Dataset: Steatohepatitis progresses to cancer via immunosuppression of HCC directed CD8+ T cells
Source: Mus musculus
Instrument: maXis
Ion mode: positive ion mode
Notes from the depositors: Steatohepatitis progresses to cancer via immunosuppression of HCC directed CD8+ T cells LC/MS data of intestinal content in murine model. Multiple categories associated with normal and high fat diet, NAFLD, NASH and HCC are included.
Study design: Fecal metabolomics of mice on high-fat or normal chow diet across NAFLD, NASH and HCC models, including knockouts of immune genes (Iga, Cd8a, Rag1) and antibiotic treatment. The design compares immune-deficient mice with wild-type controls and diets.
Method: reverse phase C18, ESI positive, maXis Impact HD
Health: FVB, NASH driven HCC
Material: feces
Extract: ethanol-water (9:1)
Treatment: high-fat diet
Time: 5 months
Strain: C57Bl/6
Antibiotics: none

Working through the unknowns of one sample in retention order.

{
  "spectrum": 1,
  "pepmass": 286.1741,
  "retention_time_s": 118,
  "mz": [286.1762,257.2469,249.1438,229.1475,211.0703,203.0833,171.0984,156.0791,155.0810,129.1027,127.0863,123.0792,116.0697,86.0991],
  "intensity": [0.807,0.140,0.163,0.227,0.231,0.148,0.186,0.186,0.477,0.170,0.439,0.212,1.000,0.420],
  "annotation": ["precursor","","","","","","","C11H10N+ loss of C2H14N2O4","C7H11N2O2+ loss of C6H13NO2","C6H13N2O+ loss of C7H11NO3","C6H11N2O+ loss of C7H13NO3","C8H11O+ loss of C5H13N3O3","C5H10NO2+ loss of C8H14N2O2",""]
}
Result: Best ion formula, uncertain: C13H24N3O4+.
Chance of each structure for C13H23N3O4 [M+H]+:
0.31 Ile-Gly-Pro, CCC(C)C(N)C(=O)NCC(=O)N1CCCC1C(=O)O
0.17 CC(C)CC(N)C(=O)NCC(=O)N1CCCC1C(=O)O
0.52 other

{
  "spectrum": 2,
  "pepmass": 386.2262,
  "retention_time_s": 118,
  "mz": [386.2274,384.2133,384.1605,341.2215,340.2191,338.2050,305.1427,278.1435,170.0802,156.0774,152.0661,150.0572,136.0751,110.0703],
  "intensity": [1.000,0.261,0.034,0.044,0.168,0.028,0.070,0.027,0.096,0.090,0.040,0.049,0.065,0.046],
  "annotation": ["precursor","","","","C17H30N3O4+ loss of CH2O2","C17H28N3O4+ loss of CH4O2","","","C8H12NO3+","","C3H10N3O4+","","C8H10NO+","C5H8N3+"]
}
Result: Best ion formula, uncertain: C18H32N3O6+. This scan alone may not settle the call.

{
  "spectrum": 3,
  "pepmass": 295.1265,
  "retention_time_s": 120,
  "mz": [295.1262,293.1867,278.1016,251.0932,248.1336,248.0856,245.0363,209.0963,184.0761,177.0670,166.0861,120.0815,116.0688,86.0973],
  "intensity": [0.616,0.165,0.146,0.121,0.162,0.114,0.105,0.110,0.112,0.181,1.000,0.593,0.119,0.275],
  "annotation": ["precursor","","C14H16NO5+ loss of NH3","","","","","","C12H10NO+ loss of C2H9NO4","","C9H12NO2+ loss of C5H7NO3","C8H10N+ loss of C6H9NO5","C5H10NO2+ loss of C9H9NO3","C5H12N+"]
}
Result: [M+H]+ of C14H18N2O5; best candidate, uncertain: Glutamylphenylalanine, NC(CCC(=O)NC(Cc1ccccc1)C(=O)O)C(=O)O. Likely class: Carboxylic acids and derivatives.
Chance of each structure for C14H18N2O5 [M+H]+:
0.58 Glutamylphenylalanine, NC(CCC(=O)NC(Cc1ccccc1)C(=O)O)C(=O)O
0.42 other

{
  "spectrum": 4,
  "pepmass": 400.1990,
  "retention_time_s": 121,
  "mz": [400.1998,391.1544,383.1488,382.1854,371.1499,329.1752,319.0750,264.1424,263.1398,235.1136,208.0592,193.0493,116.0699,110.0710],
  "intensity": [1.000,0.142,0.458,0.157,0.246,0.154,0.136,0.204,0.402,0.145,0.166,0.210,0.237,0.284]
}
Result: Mass differences fit H2O to 382.1854. Fragments with one fitting formula: 116.0699 C5H10NO2+. No formula scored well. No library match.

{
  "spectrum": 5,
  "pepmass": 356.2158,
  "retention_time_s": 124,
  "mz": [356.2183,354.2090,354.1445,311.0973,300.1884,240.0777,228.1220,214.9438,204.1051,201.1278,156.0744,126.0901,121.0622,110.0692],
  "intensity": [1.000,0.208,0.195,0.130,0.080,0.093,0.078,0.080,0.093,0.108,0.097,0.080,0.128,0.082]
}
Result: Best ion formula, uncertain: C17H30N3O5+. This scan alone may not settle the call.

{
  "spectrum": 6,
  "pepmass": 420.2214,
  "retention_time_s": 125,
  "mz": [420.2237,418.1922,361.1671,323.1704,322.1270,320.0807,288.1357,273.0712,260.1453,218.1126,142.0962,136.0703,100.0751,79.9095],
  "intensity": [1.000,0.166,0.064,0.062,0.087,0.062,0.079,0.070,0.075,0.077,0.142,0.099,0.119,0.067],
  "annotation": ["precursor","","","C15H23N4O4+ loss of C5H7NO","C17H16N5O2+ loss of C3H14O3","","","","C12H22NO5+ loss of C8H8N4","C8H16N3O4+","C6H12N3O+","C3H10N3O3+","C5H10NO+",""]
}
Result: Likely formula C20H29N5O5 ([M+H]+, ion C20H30N5O5+). This scan alone may not settle the call.
Chance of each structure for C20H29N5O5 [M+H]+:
0.19 NC(N)=NCCCCC(=O)NC(Cc1ccc(O)cc1)C(=O)N1CCCC1C(=O)O (in silico)
0.81 other

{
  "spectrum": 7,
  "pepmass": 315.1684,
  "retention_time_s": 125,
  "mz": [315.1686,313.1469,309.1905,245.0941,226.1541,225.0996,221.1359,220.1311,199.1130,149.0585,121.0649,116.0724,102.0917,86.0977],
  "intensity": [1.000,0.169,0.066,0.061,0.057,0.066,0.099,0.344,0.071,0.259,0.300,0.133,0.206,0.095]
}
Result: Fragments with one fitting formula: 86.0977 C5H12N+. Commonly read as 86.0977 (leucine or isoleucine immonium), though other structures fit. No formula scored well. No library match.

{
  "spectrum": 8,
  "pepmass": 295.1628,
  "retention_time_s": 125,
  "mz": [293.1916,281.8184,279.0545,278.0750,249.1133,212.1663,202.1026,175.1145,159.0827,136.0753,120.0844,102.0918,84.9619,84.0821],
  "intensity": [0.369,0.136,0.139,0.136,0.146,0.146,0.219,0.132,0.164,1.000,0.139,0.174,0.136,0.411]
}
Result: Ion formula C15H23N2O4+; adduct and structure open. This scan alone may not settle the call.

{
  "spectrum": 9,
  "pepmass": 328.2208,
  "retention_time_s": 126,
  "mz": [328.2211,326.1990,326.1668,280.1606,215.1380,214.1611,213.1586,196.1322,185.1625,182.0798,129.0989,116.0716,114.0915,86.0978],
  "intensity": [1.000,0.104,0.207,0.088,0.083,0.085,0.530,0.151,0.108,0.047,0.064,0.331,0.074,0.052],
  "annotation": ["precursor","","","","C10H19N2O3+ loss of C6H11NO","","C11H21N2O2+ loss of C5H9NO2","C11H18NO2+ loss of C5H12N2O2","C10H21N2O+ loss of C6H9NO3","C9H12NO3+ loss of C7H18N2O","","C5H10NO2+","C6H12NO+",""]
}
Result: Tentatively Ile-Val-Pro, CCC(C)C(N)C(=O)NC(C(=O)N1CCCC1C(=O)O)C(C)C or a related isomer (C16H29N3O4, [M+H]+).
Chance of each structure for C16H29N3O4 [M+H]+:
0.06 Leu-Val-Pro, CC(C)CC(N)C(=O)NC(C(=O)N1CCCC1C(=O)O)C(C)C
0.06 Ile-Val-Pro, CCC(C)C(N)C(=O)NC(C(=O)N1CCCC1C(=O)O)C(C)C
0.88 other

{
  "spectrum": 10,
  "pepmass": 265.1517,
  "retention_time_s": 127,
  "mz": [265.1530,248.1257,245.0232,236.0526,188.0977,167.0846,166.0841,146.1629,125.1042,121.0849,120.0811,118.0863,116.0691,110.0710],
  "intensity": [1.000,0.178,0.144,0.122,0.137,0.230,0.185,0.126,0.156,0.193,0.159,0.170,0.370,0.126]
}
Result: Ion formula C14H21N2O3+; adduct and structure open. This scan alone may not settle the call.

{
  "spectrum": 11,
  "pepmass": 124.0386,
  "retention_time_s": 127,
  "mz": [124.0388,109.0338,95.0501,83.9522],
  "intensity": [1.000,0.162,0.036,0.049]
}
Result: Best ion formula, uncertain: C6H6NO2+.

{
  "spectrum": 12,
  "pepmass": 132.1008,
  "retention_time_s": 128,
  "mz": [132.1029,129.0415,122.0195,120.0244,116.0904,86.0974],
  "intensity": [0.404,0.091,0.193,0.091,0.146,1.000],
  "annotation": ["precursor","","","","","C5H12N+ loss of CH2O2"]
}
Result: Likely formula C6H13NO2 ([M+H]+, ion C6H14NO2+). Likely class: Carboxylic acids and derivatives.
Chance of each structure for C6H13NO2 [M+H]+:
0.30 Isoleucine, CCC(C)C(N)C(=O)O
0.04 Leucine, CC(C)CC(N)C(=O)O
0.66 other

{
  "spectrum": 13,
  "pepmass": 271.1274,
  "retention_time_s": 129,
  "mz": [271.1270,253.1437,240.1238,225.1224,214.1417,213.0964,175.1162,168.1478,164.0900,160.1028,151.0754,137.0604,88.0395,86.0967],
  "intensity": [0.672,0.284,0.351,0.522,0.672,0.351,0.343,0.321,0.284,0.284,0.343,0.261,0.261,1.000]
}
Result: Mass differences fit CH2O2 to 225.1224. Fragments with one fitting formula: 88.0395 C3H6NO2+, 86.0967 C5H12N+. Commonly read as 86.0967 (leucine or isoleucine immonium), though other structures fit. No formula scored well. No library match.

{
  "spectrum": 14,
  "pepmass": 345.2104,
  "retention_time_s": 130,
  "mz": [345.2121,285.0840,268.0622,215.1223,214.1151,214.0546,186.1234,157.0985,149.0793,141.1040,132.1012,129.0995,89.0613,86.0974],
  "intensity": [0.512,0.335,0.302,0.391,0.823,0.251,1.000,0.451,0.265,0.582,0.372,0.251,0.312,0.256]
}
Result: Ion formula C15H29N4O5+; adduct and structure open. This scan alone may not settle the call.

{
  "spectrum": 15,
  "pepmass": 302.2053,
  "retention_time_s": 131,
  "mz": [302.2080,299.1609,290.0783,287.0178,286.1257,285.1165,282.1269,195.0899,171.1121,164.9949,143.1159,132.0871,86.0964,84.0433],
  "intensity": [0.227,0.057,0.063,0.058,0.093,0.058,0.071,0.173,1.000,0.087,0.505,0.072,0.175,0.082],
  "annotation": ["precursor","","","","","","","","C8H15N2O2+ loss of C6H13NO2","","C7H15N2O+ loss of C7H13NO3","","C5H12N+","C4H6NO+"]
}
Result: Likely formula C14H27N3O4 ([M+H]+, ion C14H28N3O4+). This scan alone may not settle the call.
Chance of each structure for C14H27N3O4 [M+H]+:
0.16 Ala-Leu-Val, CC(C)CC(NC(=O)C(C)N)C(=O)NC(C(=O)O)C(C)C
0.08 Ala-Ile-Val, CCC(C)C(NC(=O)C(C)N)C(=O)NC(C(=O)O)C(C)C
0.03 Ala-Val-Leu, CC(C)CC(NC(=O)C(NC(=O)C(C)N)C(C)C)C(=O)O
0.73 other

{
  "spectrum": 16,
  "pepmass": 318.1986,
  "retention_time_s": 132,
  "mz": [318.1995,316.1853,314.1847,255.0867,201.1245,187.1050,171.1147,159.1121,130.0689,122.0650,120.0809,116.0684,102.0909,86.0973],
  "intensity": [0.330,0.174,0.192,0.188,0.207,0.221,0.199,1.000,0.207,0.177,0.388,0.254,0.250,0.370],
  "annotation": ["precursor","","","","","C8H15N2O3+ loss of C6H13NO2","C13H15+ loss of CH13N3O5","C7H15N2O2+ loss of C7H13NO3","","","C8H10N+ loss of C6H18N2O5","C5H10NO2+","C5H12NO+","C5H12N+"]
}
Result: Likely formula C14H27N3O5 ([M+H]+, ion C14H28N3O5+). This scan alone may not settle the call.

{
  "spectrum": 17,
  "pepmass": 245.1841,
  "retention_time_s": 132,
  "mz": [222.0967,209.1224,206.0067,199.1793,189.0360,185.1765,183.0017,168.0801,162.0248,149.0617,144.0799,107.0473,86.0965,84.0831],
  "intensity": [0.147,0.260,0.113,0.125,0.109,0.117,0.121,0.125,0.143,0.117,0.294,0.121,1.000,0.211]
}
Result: Ion formula C12H25N2O3+; adduct and structure open. This scan alone may not settle the call.

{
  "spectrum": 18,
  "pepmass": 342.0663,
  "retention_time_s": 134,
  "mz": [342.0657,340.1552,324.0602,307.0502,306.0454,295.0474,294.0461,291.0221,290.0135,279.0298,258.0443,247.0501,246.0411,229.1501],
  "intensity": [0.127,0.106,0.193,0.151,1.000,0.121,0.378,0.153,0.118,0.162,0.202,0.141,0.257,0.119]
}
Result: Mass differences fit 2 H2O to 306.0454. No formula scored well. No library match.

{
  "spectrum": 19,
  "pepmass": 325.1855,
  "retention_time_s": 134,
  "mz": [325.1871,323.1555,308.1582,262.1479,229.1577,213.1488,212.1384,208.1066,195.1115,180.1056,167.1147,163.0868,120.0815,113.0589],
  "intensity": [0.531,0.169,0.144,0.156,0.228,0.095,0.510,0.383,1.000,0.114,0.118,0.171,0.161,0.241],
  "annotation": ["precursor","","C15H22N3O4+ loss of NH3","","","C12H21O3+ loss of C3H4N4O","C10H18N3O2+ loss of C5H7NO2","C10H14N3O2+ loss of C5H11NO2","C10H15N2O2+ loss of C5H10N2O2","","C4H15N4O3+ loss of C11H10O","C9H11N2O+ loss of C6H14N2O3","C8H10N+","C6H9O2+"]
}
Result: Best ion formula, uncertain: C15H25N4O4+. This ion alone may not settle the call.

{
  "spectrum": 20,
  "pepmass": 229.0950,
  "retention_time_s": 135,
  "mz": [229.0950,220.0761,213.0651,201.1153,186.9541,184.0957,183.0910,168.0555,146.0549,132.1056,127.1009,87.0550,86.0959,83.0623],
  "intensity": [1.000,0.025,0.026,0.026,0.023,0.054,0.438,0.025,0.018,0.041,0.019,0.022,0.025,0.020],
  "annotation": ["precursor","","C12H9N2O2+ loss of CH4","","","","C12H11N2+ loss of CH2O2","","","","","C3H7N2O+ loss of C10H6O","",""]
}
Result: [M+H]+ of C13H12N2O2; best candidate, uncertain: CC1=NC(C(=O)O)Cc2c1[nH]c1ccccc21. This scan alone may not settle the call.
Chance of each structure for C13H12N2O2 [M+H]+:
0.56 CC1=NC(C(=O)O)Cc2c1[nH]c1ccccc21
0.44 other

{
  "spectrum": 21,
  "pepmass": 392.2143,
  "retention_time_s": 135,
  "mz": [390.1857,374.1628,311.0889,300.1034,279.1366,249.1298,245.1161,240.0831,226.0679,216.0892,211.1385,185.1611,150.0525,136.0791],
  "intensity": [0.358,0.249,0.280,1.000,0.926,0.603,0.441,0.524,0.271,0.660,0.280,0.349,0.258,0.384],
  "annotation": ["","","","","C19H19O2+ loss of CH11N3O3","","C15H17O3+ loss of C5H13N3O2","C11H14NO5+ loss of C9H16N2","C10H12NO5+ loss of C10H18N2","","","","C8H8NO2+",""]
}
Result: Best ion formula, uncertain: C20H30N3O5+. This scan alone may not settle the call.
Chance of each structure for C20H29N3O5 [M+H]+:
0.14 Leu-Tyr-Pro, CC(C)CC(N)C(=O)NC(Cc1ccc(O)cc1)C(=O)N1CCCC1C(=O)O
0.11 Tyr-Leu-Pro, CC(C)CC(NC(=O)C(N)Cc1ccc(O)cc1)C(=O)N1CCCC1C(=O)O
0.09 Ile-Tyr-Pro, CCC(C)C(N)C(=O)NC(Cc1ccc(O)cc1)C(=O)N1CCCC1C(=O)O
0.09 Tyr-Ile-Pro, CCC(C)C(NC(=O)C(N)Cc1ccc(O)cc1)C(=O)N1CCCC1C(=O)O
0.57 other

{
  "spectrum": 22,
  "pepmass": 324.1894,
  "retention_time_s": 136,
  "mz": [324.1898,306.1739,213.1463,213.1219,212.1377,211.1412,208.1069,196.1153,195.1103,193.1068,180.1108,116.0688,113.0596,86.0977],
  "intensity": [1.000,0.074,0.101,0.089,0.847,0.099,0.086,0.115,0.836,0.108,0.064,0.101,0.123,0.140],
  "annotation": ["precursor","C14H25N3NaO3+ loss of H2O","","","","","","","","","","C5H10NO2+","C6H9O2+","C5H12N+"]
}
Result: Best ion formula, uncertain: C14H27N3NaO4+. This ion alone may not settle the call.

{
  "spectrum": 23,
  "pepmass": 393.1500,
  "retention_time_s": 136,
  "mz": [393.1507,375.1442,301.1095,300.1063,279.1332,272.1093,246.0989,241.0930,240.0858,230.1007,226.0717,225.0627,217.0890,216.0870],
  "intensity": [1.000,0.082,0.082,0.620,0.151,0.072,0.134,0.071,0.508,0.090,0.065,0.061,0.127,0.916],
  "annotation": ["precursor","","","C14H14N5O3+ loss of C2H7NO3","","C12H18NO6+ loss of C4H3N5","C11H12N5O2+ loss of C5H9NO4","C9H13N4O4+ loss of C7H8N2O2","","","","","",""]
}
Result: [M+H]+ of C16H20N6O6; best candidate, uncertain: COC(=O)NC(C(=O)OC)C(O)Cc1c(C)nc2n(C)c3nc[nH]c3c(=O)n12. Likely class: Carboxylic acids and derivatives.
Chance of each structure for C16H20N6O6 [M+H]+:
0.64 COC(=O)NC(C(=O)OC)C(O)Cc1c(C)nc2n(C)c3nc[nH]c3c(=O)n12
0.03 COC(=O)NC(CC(O)c1c(C)nc2n(C)c3nc[nH]c3c(=O)n12)C(=O)OC (in silico)
0.33 other

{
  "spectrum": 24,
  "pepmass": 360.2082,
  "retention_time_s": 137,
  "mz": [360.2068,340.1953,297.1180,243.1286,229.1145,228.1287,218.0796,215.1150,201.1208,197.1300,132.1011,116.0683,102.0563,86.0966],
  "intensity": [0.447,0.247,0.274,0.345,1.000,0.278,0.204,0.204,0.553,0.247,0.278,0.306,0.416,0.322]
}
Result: Best ion formula, uncertain: C16H30N3O6+. This scan alone may not settle the call.

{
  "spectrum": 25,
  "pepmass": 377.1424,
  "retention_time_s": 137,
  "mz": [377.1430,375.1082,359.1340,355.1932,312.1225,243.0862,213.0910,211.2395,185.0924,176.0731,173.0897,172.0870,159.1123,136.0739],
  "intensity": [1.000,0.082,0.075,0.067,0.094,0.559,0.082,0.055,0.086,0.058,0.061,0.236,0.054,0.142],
  "annotation": ["precursor","","C17H19N4O5+ loss of H2O","","","","C14H13O2+ loss of C3H8N4O4","","C8H13N2O3+ loss of C9H8N2O3","","","C10H10N3+","C7H15N2O2+",""]
}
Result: [M+H]+ of C17H20N4O6; best candidate, uncertain: Riboflavin, Cc1cc2nc3c(=O)[nH]c(=O)nc-3n(CC(O)C(O)C(O)CO)c2cc1C. Likely class: Pteridines and derivatives.
Chance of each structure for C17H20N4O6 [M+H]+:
0.58 Riboflavin, Cc1cc2nc3c(=O)[nH]c(=O)nc-3n(CC(O)C(O)C(O)CO)c2cc1C
0.06 Cc1ccc2c(nc3c(=O)[nH]c(=O)nc-3n2CC(O)C(O)C(O)CO)c1C
0.04 Cc1cc2nc3[nH]c(=O)n(CC(O)C(O)C(O)CO)c(=O)c3nc2cc1C
0.32 other

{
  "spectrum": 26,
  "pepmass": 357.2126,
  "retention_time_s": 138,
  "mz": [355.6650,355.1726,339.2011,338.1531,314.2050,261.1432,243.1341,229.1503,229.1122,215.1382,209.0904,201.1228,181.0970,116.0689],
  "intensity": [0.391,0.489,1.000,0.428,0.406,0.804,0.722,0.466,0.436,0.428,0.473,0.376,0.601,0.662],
  "annotation": ["","","C16H27N4O4+ loss of H2O","","C15H28N3O4+ loss of HNCO","C11H21N2O5+ loss of C5H8N2","C11H19N2O4+ loss of C5H10N2O","","","C10H19N2O3+ loss of C6H10N2O2","C10H13N2O3+ loss of C6H16N2O2","C9H17N2O3+ loss of C7H12N2O2","C9H13N2O2+ loss of C7H16N2O3","C5H10NO2+"]
}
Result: Best ion formula, uncertain: C16H29N4O5+. This scan alone may not settle the call.
Chance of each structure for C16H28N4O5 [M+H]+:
0.05 Leu-Gln-Pro, CC(C)CC(N)C(=O)NC(CCC(N)=O)C(=O)N1CCCC1C(=O)O
0.04 Gln-Leu-Pro, CC(C)CC(NC(=O)C(N)CCC(N)=O)C(=O)N1CCCC1C(=O)O
0.03 Gln-Ile-Pro, CCC(C)C(NC(=O)C(N)CCC(N)=O)C(=O)N1CCCC1C(=O)O
0.88 other

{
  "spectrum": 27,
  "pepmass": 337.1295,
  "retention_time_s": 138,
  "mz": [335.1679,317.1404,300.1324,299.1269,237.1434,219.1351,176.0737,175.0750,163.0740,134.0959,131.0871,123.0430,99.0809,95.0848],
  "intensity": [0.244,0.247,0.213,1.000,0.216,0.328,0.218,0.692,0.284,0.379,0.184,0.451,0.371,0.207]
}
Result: Mass differences fit C6H10O5 to 175.0750. No formula scored well. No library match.

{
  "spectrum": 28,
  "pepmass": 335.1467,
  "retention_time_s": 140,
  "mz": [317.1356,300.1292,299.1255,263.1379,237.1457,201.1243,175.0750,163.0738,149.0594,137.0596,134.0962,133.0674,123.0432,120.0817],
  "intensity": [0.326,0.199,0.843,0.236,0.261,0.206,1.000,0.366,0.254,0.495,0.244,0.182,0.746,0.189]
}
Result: Mass differences fit H2O to 317.1356, 2 H2O to 299.1255. Fragments with one fitting formula: 134.0962 C9H12N+. No formula scored well. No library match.

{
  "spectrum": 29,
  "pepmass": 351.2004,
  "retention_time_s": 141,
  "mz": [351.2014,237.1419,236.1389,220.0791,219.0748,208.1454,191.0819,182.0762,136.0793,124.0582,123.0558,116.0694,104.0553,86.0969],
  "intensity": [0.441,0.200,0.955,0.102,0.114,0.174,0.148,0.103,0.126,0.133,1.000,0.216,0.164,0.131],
  "annotation": ["precursor","","C12H18N3O2+ loss of C5H9NO2","","C11H11N2O3+ loss of C6H16N2O","","C10H11N2O2+ loss of C7H16N2O2","","","","C6H7N2O+","C5H10NO2+","","C5H12N+"]
}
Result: Likely formula C17H26N4O4 ([M+H]+, ion C17H27N4O4+). This scan alone may not settle the call.
